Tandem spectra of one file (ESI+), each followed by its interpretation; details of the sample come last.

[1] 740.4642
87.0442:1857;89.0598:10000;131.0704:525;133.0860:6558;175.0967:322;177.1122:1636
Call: Likely HO-PEG16-OH, OCCOCCOCCOCCOCCOCCOCCOCCOCCOCCOCCOCCOCCOCCOCCOCCO (C32H66O17, [M+NH4]+). Likely class: Organooxygen compounds. Retention time: 301 s.
Structure candidates for C32H66O17 [M+NH4]+, most likely first: HO-PEG16-OH, OCCOCCOCCOCCOCCOCCOCCOCCOCCOCCOCCOCCOCCOCCOCCOCCO (84%) | none of these (16%)
Peak assignments: 177.1122: C8H17O4+ | 133.0860: C6H13O3+ | 131.0704: C6H11O3+ | 89.0598: C4H9O2+ | 87.0442: C4H7O2+

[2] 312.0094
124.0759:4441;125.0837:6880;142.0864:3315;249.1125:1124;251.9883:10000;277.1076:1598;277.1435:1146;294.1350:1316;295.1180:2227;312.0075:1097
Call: Neutral losses: C2H4O2 to 251.9883. Tentative formulas, best first: C13H11ClNO4S+ (score 0.31, explains 53%). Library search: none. Retention time: 277 s.

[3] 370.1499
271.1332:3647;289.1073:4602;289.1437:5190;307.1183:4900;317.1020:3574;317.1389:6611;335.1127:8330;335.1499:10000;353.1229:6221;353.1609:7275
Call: Likely formula C17H20O8 ([M+NH4]+, ion C17H24NO8+). Retention time: 272 s.
Peak assignments: 353.1229: C17H21O8+ loss of NH3 | 335.1127: C17H19O7+ loss of H2O + NH3 | 317.1020: C17H17O6+ loss of 2 H2O + NH3 | 307.1183: C16H19O6+ loss of CH5NO2 | 289.1073: C16H17O5+ loss of CH7NO3

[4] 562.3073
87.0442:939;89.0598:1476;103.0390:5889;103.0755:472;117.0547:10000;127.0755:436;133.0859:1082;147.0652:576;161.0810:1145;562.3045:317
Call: [M+NH4]+ of C23H44O14; best candidate, uncertain: COC(=O)COCCOCCOCCOCCOCCOCCOCCOCCOCCOCC(=O)O. Likely class: Carboxylic acids and derivatives. Retention time: 306 s.
Structure candidates for C23H44O14 [M+NH4]+, most likely first: COC(=O)COCCOCCOCCOCCOCCOCCOCCOCCOCCOCC(=O)O (63%) | none of these (37%)
Peak assignments: 562.3045: precursor | 161.0810: C7H13O4+ | 147.0652: C6H11O4+ | 133.0859: C6H13O3+ | 127.0755: C7H11O2+ | 117.0547: C5H9O3+ | 103.0755: C5H11O2+ | 103.0390: C4H7O3+ | 89.0598: C4H9O2+ | 87.0442: C4H7O2+

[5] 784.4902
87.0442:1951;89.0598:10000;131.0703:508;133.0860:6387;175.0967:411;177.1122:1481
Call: Likely HO-PEG17-OH, OCCOCCOCCOCCOCCOCCOCCOCCOCCOCCOCCOCCOCCOCCOCCOCCOCCO (C34H70O18, [M+NH4]+). Likely class: Organooxygen compounds. Retention time: 308 s.
Structure candidates for C34H70O18 [M+NH4]+, most likely first: HO-PEG17-OH, OCCOCCOCCOCCOCCOCCOCCOCCOCCOCCOCCOCCOCCOCCOCCOCCOCCO (87%) | none of these (13%)
Peak assignments: 177.1122: C8H17O4+ | 175.0967: C8H15O4+ | 133.0860: C6H13O3+ | 131.0703: C6H11O3+ | 89.0598: C4H9O2+ | 87.0442: C4H7O2+

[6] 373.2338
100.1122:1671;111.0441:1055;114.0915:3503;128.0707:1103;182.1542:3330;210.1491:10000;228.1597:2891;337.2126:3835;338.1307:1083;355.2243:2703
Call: Tentatively O=C(O)CCCCC(=O)NCCCCCCNC(=O)CCCCC(=O)O or a related isomer (C18H32N2O6, [M+H]+). Likely class: Carboxylic acids and derivatives. Retention time: 271 s.
Structure candidates for C18H32N2O6 [M+H]+, most likely first: O=C(O)CCCCC(=O)NCCCCCCNC(=O)CCCCC(=O)O (25%) | none of these (75%)
Peak assignments: 337.2126: C18H29N2O4+ loss of 2 H2O | 228.1597: C12H22NO3+ | 210.1491: C12H20NO2+ | 182.1542: C11H20NO+ | 128.0707: C6H10NO2+ | 114.0915: C6H12NO+ | 111.0441: C6H7O2+ | 100.1122: C6H14N+

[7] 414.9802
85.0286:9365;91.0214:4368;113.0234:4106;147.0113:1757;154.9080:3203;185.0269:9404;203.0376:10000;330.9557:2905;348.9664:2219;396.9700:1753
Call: Neutral losses: H2O to 396.9700. Small ions: 113.0234 C5H5O3+, 85.0286 C4H5O2+. Formula: undetermined. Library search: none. Retention time: 271 s.

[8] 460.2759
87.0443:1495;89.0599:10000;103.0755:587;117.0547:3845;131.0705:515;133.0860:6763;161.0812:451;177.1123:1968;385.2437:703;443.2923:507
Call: Likely COC(=O)COCCOCCOCCOCCOCCOCCOCCOCCO (C19H38O11, [M+NH4]+). Likely class: Carboxylic acids and derivatives. Retention time: 277 s.
Structure candidates for C19H38O11 [M+NH4]+, most likely first: COC(=O)COCCOCCOCCOCCOCCOCCOCCOCCO (71%) | O=C(O)CCOCCOCCOCCOCCOCCOCCOCCOCCO (5%) | none of these (24%)
Peak assignments: 385.2437: C17H37O9+ loss of C2H5NO2 | 177.1123: C8H17O4+ | 161.0812: C7H13O4+ | 133.0860: C6H13O3+ | 131.0705: C6H11O3+ | 117.0547: C5H9O3+ | 103.0755: C5H11O2+ | 89.0599: C4H9O2+ | 87.0443: C4H7O2+

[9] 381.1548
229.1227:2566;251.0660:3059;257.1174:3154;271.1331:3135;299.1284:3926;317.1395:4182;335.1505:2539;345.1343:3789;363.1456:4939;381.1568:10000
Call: Likely formula C19H24O8 ([M+H]+, ion C19H25O8+). Retention time: 269 s.
Peak assignments: 381.1568: precursor | 345.1343: C19H21O6+ loss of 2 H2O | 317.1395: C18H21O5+ loss of CH2O2 + H2O | 299.1284: C18H19O4+ loss of CH6O4 | 271.1331: C17H19O3+ | 257.1174: C16H17O3+ | 229.1227: C15H17O2+

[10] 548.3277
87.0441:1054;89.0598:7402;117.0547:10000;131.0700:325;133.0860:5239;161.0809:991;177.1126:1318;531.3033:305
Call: Likely COC(=O)COCCOCCOCCOCCOCCOCCOCCOCCOCCOCCO (C23H46O13, [M+NH4]+). Likely class: Carboxylic acids and derivatives. Retention time: 299 s.
Structure candidates for C23H46O13 [M+NH4]+, most likely first: COC(=O)COCCOCCOCCOCCOCCOCCOCCOCCOCCOCCO (72%) | O=C(O)CCOCCOCCOCCOCCOCCOCCOCCOCCOCCOCCO (4%) | none of these (24%)
Peak assignments: 177.1126: C8H17O4+ | 161.0809: C7H13O4+ | 133.0860: C6H13O3+ | 117.0547: C5H9O3+ | 89.0598: C4H9O2+ | 87.0441: C4H7O2+

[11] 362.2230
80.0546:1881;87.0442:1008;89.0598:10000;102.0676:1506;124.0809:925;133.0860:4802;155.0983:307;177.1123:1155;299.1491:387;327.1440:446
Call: Small ions: 133.0860 C6H13O3+, 89.0598 C4H9O2+, 87.0442 C4H7O2+. Possible markers: 133.0860 (polyethylene glycol unit), 89.0598 (polyethylene glycol unit). Formula: undetermined. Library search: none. Retention time: 300 s.

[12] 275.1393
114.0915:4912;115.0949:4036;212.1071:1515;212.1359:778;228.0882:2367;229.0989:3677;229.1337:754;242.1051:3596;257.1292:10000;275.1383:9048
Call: Likely formula C15H18N2O3 ([M+H]+, ion C15H19N2O3+). Retention time: 288 s.
Peak assignments: 275.1383: precursor | 257.1292: C15H17N2O2+ loss of H2O | 242.1051: C14H14N2O2+• | 229.1337: C14H17N2O+ loss of CH2O2 | 212.1071: C14H14NO+ loss of CH5NO2 | 114.0915: C6H12NO+

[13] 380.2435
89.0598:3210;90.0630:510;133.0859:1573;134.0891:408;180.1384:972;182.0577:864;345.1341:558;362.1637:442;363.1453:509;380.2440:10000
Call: Likely formula C21H33NO5 ([M+H]+, ion C21H34NO5+). Retention time: 299 s.
Peak assignments: 380.2440: precursor | 182.0577: C9H10O4+• | 180.1384: C11H18NO+

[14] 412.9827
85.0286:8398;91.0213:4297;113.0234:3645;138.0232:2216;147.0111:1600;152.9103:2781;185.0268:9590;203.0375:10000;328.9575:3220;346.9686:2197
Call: Reads as metal adduct ion. Retention time: 271 s.

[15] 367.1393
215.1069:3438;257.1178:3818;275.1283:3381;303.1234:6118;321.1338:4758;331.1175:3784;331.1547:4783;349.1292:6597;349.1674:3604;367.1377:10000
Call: Likely formula C18H22O8 ([M+H]+, ion C18H23O8+). Retention time: 285 s.
Peak assignments: 367.1377: precursor | 349.1292: C18H21O7+ loss of H2O | 331.1175: C18H19O6+ loss of 2 H2O | 321.1338: C17H21O6+ loss of CH2O2 | 303.1234: C17H19O5+ loss of CH2O2 + H2O | 275.1283: C16H19O4+ loss of C2H4O4 | 257.1178: C16H17O3+ | 215.1069: C14H15O2+

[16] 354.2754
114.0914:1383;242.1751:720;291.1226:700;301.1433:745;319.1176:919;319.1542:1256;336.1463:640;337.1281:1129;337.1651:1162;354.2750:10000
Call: Small ions: 114.0914 C6H12NO+. Formula: undetermined. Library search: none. Retention time: 307 s.

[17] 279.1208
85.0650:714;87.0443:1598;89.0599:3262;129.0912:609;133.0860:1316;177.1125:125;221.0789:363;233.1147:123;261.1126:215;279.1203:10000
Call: Ion formula probably C13H20NaO5+. Another ion of the same compound would help confirm this. Retention time: 272 s.
Peak assignments: 279.1203: precursor | 221.0789: C10H14NaO4+ loss of C3H6O | 133.0860: C6H13O3+ | 129.0912: C7H13O2+ | 89.0599: C4H9O2+ | 87.0443: C4H7O2+ | 85.0650: C5H9O+

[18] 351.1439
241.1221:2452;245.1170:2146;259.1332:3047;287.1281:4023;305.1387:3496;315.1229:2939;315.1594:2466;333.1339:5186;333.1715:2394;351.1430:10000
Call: Likely formula C18H22O7 ([M+H]+, ion C18H23O7+). Retention time: 312 s.
Peak assignments: 351.1430: precursor | 333.1339: C18H21O6+ loss of H2O | 315.1229: C18H19O5+ loss of 2 H2O | 305.1387: C17H21O5+ loss of CH2O2 | 287.1281: C17H19O4+ loss of CH2O2 + H2O | 259.1332: C16H19O3+ loss of C2H4O4 | 245.1170: C15H17O3+ | 241.1221: C16H17O2+

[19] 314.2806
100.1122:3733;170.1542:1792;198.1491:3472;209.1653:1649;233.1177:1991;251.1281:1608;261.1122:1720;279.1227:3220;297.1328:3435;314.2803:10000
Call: Likely formula C17H35N3O2 ([M+H]+, ion C17H36N3O2+). Retention time: 280 s.

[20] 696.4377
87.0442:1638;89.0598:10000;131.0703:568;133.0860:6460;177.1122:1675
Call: Likely HO-PEG15-OH, OCCOCCOCCOCCOCCOCCOCCOCCOCCOCCOCCOCCOCCOCCOCCO (C30H62O16, [M+NH4]+). Likely class: Organooxygen compounds. Retention time: 294 s.
Structure candidates for C30H62O16 [M+NH4]+, most likely first: HO-PEG15-OH, OCCOCCOCCOCCOCCOCCOCCOCCOCCOCCOCCOCCOCCOCCOCCO (89%) | none of these (11%)
Peak assignments: 177.1122: C8H17O4+ | 133.0860: C6H13O3+ | 131.0703: C6H11O3+ | 89.0598: C4H9O2+ | 87.0442: C4H7O2+

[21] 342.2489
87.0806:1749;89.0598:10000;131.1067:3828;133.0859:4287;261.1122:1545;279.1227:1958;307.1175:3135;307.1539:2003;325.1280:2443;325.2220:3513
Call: Ion formula probably C15H36NO7+. Retention time: 312 s.
Peak assignments: 325.2220: C15H33O7+ loss of NH3 | 133.0859: C6H13O3+ | 131.1067: C7H15O2+ | 89.0598: C4H9O2+ | 87.0806: C5H11O+

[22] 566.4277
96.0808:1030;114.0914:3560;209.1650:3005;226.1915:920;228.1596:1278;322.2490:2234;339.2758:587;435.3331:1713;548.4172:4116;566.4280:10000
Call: [M+H]+ of C30H55N5O5; best candidate, uncertain: O=C1CCCCCNC(=O)CCCCCNC(=O)CCCCCNC(=O)CCCCCNC(=O)CCCCCN1. Retention time: 294 s.
Structure candidates for C30H55N5O5 [M+H]+, most likely first: O=C1CCCCCNC(=O)CCCCCNC(=O)CCCCCNC(=O)CCCCCNC(=O)CCCCCN1 (58%) | none of these (42%)
Peak assignments: 566.4280: precursor | 548.4172: C30H54N5O4+ loss of H2O | 435.3331: C24H43N4O3+ | 339.2758: C18H35N4O2+ | 322.2490: C18H32N3O2+ | 228.1596: C12H22NO3+ | 226.1915: C12H24N3O+ | 209.1650: C12H21N2O+ | 114.0914: C6H12NO+ | 96.0808: C6H10N+

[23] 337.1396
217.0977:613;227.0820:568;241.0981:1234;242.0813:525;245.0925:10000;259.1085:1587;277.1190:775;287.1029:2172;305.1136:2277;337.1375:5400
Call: Neutral losses: CH4O to 305.1136. Tentative formulas, best first: C16H21N2O6+ (score 0.68, explains 75%). The first would be C16H20N2O6 as [M+H]+. If C16H21N2O6+: peaks explained: 305.1136 C15H17N2O5+, 287.1029 C15H15N2O4+, 277.1190 C14H17N2O4+, 259.1085 C14H15N2O3+, 245.0925 C13H13N2O3+, 242.0813 C14H12NO3+, 241.0981 C14H13N2O2+, 227.0820 C13H11N2O2+, 217.0977 C12H13N2O2+. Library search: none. Retention time: 298 s.

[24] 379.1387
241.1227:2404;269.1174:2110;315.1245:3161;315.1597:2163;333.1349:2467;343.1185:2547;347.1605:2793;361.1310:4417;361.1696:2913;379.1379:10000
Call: Ion formula probably C19H23O8+. Retention time: 273 s.
Peak assignments: 379.1379: precursor | 343.1185: C19H19O6+ loss of 2 H2O | 269.1174: C17H17O3+ | 241.1227: C16H17O2+

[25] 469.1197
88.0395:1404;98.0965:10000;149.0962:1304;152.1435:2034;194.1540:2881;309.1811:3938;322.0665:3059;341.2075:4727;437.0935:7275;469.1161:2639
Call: Neutral losses: CH4O to 437.0935. Small ions: 152.1435 C10H18N+, 149.0962 C10H13O+, 98.0965 C6H12N+, 88.0395 C3H6NO2+. Formula: undetermined. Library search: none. Retention time: 307 s.

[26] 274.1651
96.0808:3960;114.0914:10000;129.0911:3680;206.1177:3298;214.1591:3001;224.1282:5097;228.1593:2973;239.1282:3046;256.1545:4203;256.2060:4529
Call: [M+H]+ of C13H23NO5; best candidate, uncertain: 6-[(6-methoxy-6-oxohexyl)amino]-6-oxohexanoic acid, COC(=O)CCCCCNC(=O)CCCCC(=O)O. Retention time: 297 s.
Structure candidates for C13H23NO5 [M+H]+, most likely first: 6-[(6-methoxy-6-oxohexyl)amino]-6-oxohexanoic acid, COC(=O)CCCCCNC(=O)CCCCC(=O)O (60%) | none of these (40%)
Peak assignments: 256.1545: C13H22NO4+ loss of H2O | 239.1282: C13H19O4+ loss of H2O + NH3 | 228.1593: C12H22NO3+ loss of CH2O2 | 224.1282: C12H18NO3+ loss of CH6O2 | 206.1177: C12H16NO2+ loss of CH8O3 | 129.0911: C7H13O2+ | 114.0914: C6H12NO+ | 96.0808: C6H10N+

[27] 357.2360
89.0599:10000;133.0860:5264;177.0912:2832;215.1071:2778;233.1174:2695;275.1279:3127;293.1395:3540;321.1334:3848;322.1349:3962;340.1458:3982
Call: Small ions: 133.0860 C6H13O3+, 89.0599 C4H9O2+. Possible markers: 133.0860 (polyethylene glycol unit), 89.0599 (polyethylene glycol unit). Formula: undetermined. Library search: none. Retention time: 296 s.

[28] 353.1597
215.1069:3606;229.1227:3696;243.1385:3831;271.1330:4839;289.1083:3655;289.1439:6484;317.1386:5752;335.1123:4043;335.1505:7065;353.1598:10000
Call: Likely formula C18H24O7 ([M+H]+, ion C18H25O7+). Retention time: 291 s.
Structure candidates for C18H24O7 [M+H]+, most likely first: CC(O)C1OC(=O)CC2C1CC1OC(=O)C3(C)C(O)C4OC4C2(C)C13 (in silico) (12%) | CC1C(=O)OC2CC34C5CC(C(C)(C)C)C3C(O)OC4(C(=O)O5)C21O (5%) | CC(O)C1OC(=O)CC2C3(C)C(O)CCC4(C)C(=O)OC(C43)C3OC132 (in silico) (4%) | C=C(C)C1C2OC(=O)C1C1(O)C3OC3C3(CCC(C)(O)O3)C1(C)C2O (4%) | none of these (75%)
Peak assignments: 353.1598: precursor | 317.1386: C18H21O5+ loss of 2 H2O | 289.1439: C17H21O4+ loss of CH2O2 + H2O | 271.1330: C17H19O3+ loss of CH6O4 | 243.1385: C16H19O2+ | 229.1227: C15H17O2+ | 215.1069: C14H15O2+

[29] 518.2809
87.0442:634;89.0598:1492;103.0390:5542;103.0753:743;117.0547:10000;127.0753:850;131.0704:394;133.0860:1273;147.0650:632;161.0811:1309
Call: [M+NH4]+ of C21H40O13; best candidate, uncertain: COC(=O)COCCOCCOCCOCCOCCOCCOCCOCCOCC(=O)O. Likely class: Carboxylic acids and derivatives. Retention time: 296 s.
Structure candidates for C21H40O13 [M+NH4]+, most likely first: COC(=O)COCCOCCOCCOCCOCCOCCOCCOCCOCC(=O)O (66%) | none of these (34%)
Peak assignments: 161.0811: C7H13O4+ | 147.0650: C6H11O4+ | 133.0860: C6H13O3+ | 127.0753: C7H11O2+ | 117.0547: C5H9O3+ | 103.0753: C5H11O2+ | 103.0390: C4H7O3+ | 89.0598: C4H9O2+ | 87.0442: C4H7O2+

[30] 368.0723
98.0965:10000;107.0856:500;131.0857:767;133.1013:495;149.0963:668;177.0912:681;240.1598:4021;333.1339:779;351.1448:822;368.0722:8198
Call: Small ions: 149.0963 C10H13O+, 131.0857 C10H11+, 107.0856 C8H11+, 98.0965 C6H12N+. Formula: undetermined. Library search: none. Retention time: 283 s.

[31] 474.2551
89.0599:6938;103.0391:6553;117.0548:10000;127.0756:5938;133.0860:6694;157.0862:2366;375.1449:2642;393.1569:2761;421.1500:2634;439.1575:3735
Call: Tentatively COC(=O)COCCOCCOCCOCCOCCOCCOCCOCC(=O)O or a related isomer (C19H36O12, [M+NH4]+). Retention time: 285 s.
Structure candidates for C19H36O12 [M+NH4]+, most likely first: COC(=O)COCCOCCOCCOCCOCCOCCOCCOCC(=O)O (20%) | none of these (80%)
Peak assignments: 157.0862: C8H13O3+ | 133.0860: C6H13O3+ | 127.0756: C7H11O2+ | 117.0548: C5H9O3+ | 103.0391: C4H7O3+ | 89.0599: C4H9O2+

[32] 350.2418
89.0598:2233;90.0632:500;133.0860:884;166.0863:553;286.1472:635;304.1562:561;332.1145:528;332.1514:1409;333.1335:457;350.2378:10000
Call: Small ions: 133.0860 C6H13O3+, 89.0598 C4H9O2+. Possible markers: 133.0860 (polyethylene glycol unit), 89.0598 (polyethylene glycol unit). Formula: undetermined. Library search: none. Retention time: 292 s.

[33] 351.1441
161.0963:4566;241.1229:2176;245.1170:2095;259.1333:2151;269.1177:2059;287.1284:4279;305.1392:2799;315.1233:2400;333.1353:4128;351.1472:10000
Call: Likely formula C18H22O7 ([M+H]+, ion C18H23O7+). Retention time: 290 s.
Peak assignments: 351.1472: precursor | 315.1233: C18H19O5+ loss of 2 H2O | 305.1392: C17H21O5+ loss of CH2O2 | 287.1284: C17H19O4+ loss of CH2O2 + H2O | 269.1177: C17H17O3+ loss of CH6O4 | 259.1333: C16H19O3+ loss of C2H4O4 | 245.1170: C15H17O3+ | 241.1229: C16H17O2+ | 161.0963: C11H13O+

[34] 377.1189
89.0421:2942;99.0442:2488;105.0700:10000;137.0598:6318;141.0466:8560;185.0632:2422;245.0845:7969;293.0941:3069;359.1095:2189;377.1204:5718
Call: Small ions: 137.0598 C8H9O2+, 105.0700 C8H9+, 99.0442 C5H7O2+. Formula: undetermined. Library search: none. Retention time: 288 s.

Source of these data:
Source given for the study: environmental samples
Mass spectrometer: Q Exactive
Sample: material: seawater dissolved organic matter extract; setting: dark incubation experiment; time: initial; extract: PPL solid-phase extraction, methanol eluate
Study: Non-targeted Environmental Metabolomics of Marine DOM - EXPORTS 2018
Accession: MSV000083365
